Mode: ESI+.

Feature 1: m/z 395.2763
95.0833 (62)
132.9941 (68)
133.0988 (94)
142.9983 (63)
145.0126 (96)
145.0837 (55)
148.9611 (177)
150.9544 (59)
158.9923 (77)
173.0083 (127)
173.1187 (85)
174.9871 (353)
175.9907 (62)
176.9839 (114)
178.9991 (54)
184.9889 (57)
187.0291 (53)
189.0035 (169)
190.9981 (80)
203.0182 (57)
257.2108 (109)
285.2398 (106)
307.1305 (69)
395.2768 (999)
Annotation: Composition C21H40NaO5+; not identified further. This ion alone may not settle the call. It comes off at 8.9 min.

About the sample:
Source given for the study: food metagenome
Acquired on: maXis
Food source: complex
Material: Bechamel Lasagna
Method: C18 reverse phase UHPLC, maXis Impact HD, ESI positive, LC-MS/MS
Extract: ethanol-water (19:1)
Dataset: GFOP - Food - Italy - Italy plate1
Keywords: food, Italy
